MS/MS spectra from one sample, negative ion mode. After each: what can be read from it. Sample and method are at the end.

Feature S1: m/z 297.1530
> 183.012|36 [C8H7O3S- (loss of C8H18)]
> 184.020|11 [C8H8O3S-•]
> 297.153|1000 [C16H25O3S- precursor]
Result: Tentatively 4-decan-3-ylbenzenesulfonic acid, CCCCCCCC(CC)c1ccc(S(=O)(=O)O)cc1 or a related isomer (C16H26O3S, [M-H]-). Class: Benzene and substituted derivatives. Eluted at 2.9 min.
Candidates for C16H26O3S [M-H]-, with the chance of each: 4-decan-2-ylbenzenesulfonic acid, CCCCCCCCC(C)c1ccc(S(=O)(=O)O)cc1: 18% | 4-decan-3-ylbenzenesulfonic acid, CCCCCCCC(CC)c1ccc(S(=O)(=O)O)cc1: 7% | C10-LAS, CCCCCCC(CCC)c1ccc(S(=O)(=O)O)cc1: 5% | 4-decan-5-ylbenzenesulfonic acid, CCCCCC(CCCC)c1ccc(S(=O)(=O)O)cc1: 3% | other: 67%

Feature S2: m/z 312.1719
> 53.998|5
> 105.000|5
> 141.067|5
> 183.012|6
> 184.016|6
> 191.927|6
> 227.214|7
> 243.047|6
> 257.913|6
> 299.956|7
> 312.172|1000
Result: Composition C17H27O3S-; not identified further. What was isolated is the M+1 isotope of that ion. Eluted at 2.9 min.

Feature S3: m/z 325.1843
> 133.115|8
> 183.013|14 [C8H7O3S- (loss of C10H22)]
> 184.020|13 [C8H8O3S-•]
> 266.924|8
> 275.764|7
> 325.185|1000 [C18H29O3S- precursor]
Result: Tentatively Dodecylbenzenesulfonic acid, CCCCCCCCCCCCc1ccc(S(=O)(=O)O)cc1 or a related isomer (C18H30O3S, [M-H]-). Eluted at 2.9 min.
Candidates for C18H30O3S [M-H]-, with the chance of each: Dodecylbenzenesulfonic acid, CCCCCCCCCCCCc1ccc(S(=O)(=O)O)cc1: 47% | other: 53%

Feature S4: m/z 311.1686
> 183.013|25 [C8H7O3S- (loss of C9H20)]
> 184.020|18 [C8H8O3S-•]
> 311.169|1000 [C17H27O3S- precursor]
Result: C17H27O3S-; most likely C17H28O3S as [M-H]-. No structure assigned. Class: Benzene and substituted derivatives. Eluted at 2.9 min.
Candidates for C17H28O3S [M-H]-, with the chance of each: 4-undecan-2-ylbenzenesulfonic acid, CCCCCCCCCC(C)c1ccc(S(=O)(=O)O)cc1: 19% | other: 81%

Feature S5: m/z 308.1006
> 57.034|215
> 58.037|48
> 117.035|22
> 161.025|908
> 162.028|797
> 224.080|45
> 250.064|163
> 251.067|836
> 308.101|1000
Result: Composition C19H15O4-; not identified further. What was isolated is the M+1 isotope of that ion. Eluted at 3.2 min.

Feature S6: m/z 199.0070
> 76.908|24
> 95.946|22
> 96.960|25 [HO4S- (loss of C8H6)]
> 135.045|190 [C8H7O2- (loss of O2S)]
> 199.007|1000 [C8H7O4S- precursor]
Result: Best ion formula, uncertain: C8H7O4S-. Eluted at 3.5 min.
Candidates for C8H8O4S [M-H]-, with the chance of each: 4-acetylbenzenesulfonic acid, CC(=O)c1ccc(S(=O)(=O)O)cc1: 24% | other: 76%

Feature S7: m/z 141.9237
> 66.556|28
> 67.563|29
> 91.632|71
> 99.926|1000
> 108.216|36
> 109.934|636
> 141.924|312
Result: Likely inorganic or metal-containing ion. A better scan would help confirm this. Eluted at 3.5 min.

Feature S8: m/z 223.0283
> 74.990|19 [C2H3OS- (loss of C5H8O5)]
> 93.001|7 [C2H5O2S- (loss of C5H6O4)]
> 149.010|14 [C4H5O6- (loss of C3H6S)]
> 206.997|11 [C6H7O6S- (loss of CH4)]
> 223.029|1000 [C7H11O6S- precursor]
Result: Best ion formula, uncertain: C7H11O6S-. A better scan would help confirm this. Eluted at 3.6 min.

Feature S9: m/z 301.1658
> 165.165|50 [C12H21- (loss of C3H4O6)]
> 217.072|419 [C9H13O6- (loss of C6H12)]
> 238.241|48
> 244.267|60
> 264.192|67
> 285.135|128 [C14H21O6- (loss of CH4)]
> 289.326|65
> 301.166|1000 [C15H25O6- precursor]
Result: Best ion formula, uncertain: C15H25O6-. Eluted at 3.7 min.
Candidates for C15H26O6 [M-H]-, with the chance of each: Tributyrin (C4:0), CCCC(=O)OCC(COC(=O)CCC)OC(=O)CCC: 30% | other: 70%

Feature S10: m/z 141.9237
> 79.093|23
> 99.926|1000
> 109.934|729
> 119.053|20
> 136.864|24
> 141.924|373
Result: Likely inorganic or metal-containing ion. Eluted at 3.8 min.

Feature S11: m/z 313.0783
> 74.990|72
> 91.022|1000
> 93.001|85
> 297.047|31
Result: Formula candidates: C11H21O6S2- (score 0.17, explains 54%). Eluted at 3.9 min.

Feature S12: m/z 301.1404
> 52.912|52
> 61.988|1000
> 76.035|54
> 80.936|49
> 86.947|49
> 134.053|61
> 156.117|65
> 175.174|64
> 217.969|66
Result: Best ion formula, uncertain: C13H21N2O6-. A better scan would help confirm this. Eluted at 3.9 min.

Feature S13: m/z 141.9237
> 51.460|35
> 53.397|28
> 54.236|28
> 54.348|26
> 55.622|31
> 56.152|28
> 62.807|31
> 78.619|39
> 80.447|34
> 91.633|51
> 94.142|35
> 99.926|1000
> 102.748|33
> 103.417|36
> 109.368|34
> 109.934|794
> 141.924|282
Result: Likely inorganic or metal-containing ion. A better scan would help confirm this. Eluted at 3.9 min.

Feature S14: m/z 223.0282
> 74.990|9 [C2H3OS- (loss of C5H8O5)]
> 93.001|5 [C2H5O2S- (loss of C5H6O4)]
> 149.009|9 [C4H5O6- (loss of C3H6S)]
> 166.064|6
> 223.029|1000 [C7H11O6S- precursor]
Result: Best ion formula, uncertain: C7H11O6S-. A better scan would help confirm this. Eluted at 4.0 min.

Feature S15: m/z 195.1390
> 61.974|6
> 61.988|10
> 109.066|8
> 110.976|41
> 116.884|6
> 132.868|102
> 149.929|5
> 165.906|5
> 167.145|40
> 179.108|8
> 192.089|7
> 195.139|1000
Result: Best ion formula, uncertain: C12H19O2-. Eluted at 4.1 min.

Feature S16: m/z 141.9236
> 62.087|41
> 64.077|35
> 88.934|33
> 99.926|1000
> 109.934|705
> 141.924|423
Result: Likely inorganic or metal-containing ion. Eluted at 4.2 min.

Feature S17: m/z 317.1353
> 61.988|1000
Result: Best ion formula, uncertain: C13H21N2O7-. Eluted at 4.3 min.

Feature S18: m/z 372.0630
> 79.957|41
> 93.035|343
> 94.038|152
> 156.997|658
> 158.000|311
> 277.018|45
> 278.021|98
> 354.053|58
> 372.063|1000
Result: [M-H]- of C19H16O6S; best candidate, uncertain: 2-[hydroxy-bis(4-hydroxyphenyl)methyl]benzenesulfonic acid, O=S(=O)(O)c1ccccc1C(O)(c1ccc(O)cc1)c1ccc(O)cc1. What was isolated is the M+1 isotope of that ion. Eluted at 4.6 min.

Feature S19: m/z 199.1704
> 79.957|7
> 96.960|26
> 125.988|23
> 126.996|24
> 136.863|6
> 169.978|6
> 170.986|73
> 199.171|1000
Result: Composition C12H23O2-; not identified further. Eluted at 4.6 min.

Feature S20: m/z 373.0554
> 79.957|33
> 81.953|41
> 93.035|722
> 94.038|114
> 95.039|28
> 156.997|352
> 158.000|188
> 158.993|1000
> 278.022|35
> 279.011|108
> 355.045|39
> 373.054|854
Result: Best ion formula, uncertain: C19H15O6S-. What was isolated is the M+2 isotope of that ion. Eluted at 4.6 min.

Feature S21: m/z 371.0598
> 79.957|47
> 93.035|484 [C6H5O-]
> 156.997|1000 [C6H5O3S-]
> 277.018|129 [C13H9O5S- (loss of C6H6O)]
> 353.049|57 [C19H13O5S- (loss of H2O)]
> 371.060|935 [C19H15O6S- precursor]
Result: [M-H]- of C19H16O6S; best candidate, uncertain: 2-[hydroxy-bis(4-hydroxyphenyl)methyl]benzenesulfonic acid, O=S(=O)(O)c1ccccc1C(O)(c1ccc(O)cc1)c1ccc(O)cc1. Eluted at 4.7 min.
Candidates for C19H16O6S [M-H]-, with the chance of each: 2-[hydroxy-bis(4-hydroxyphenyl)methyl]benzenesulfonic acid, O=S(=O)(O)c1ccccc1C(O)(c1ccc(O)cc1)c1ccc(O)cc1: 59% | other: 41%

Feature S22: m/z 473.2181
> 59.013|1000 [C2H3O2-]
Result: Best ion formula, uncertain: C26H33O8-. A better scan would help confirm this. Eluted at 4.7 min.

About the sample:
Organism: Mus musculus
Mass spectrometer: Thermo Exactive Plus Orbitrap
Study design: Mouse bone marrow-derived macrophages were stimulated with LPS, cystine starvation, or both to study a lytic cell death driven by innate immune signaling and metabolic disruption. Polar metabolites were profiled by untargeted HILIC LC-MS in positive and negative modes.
Time: 9 h
Method: HILIC, negative mode
Material: bone marrow-derived macrophages
Genotype: wild type
Treatment: medium control (no LPS, complete medium)
Dataset: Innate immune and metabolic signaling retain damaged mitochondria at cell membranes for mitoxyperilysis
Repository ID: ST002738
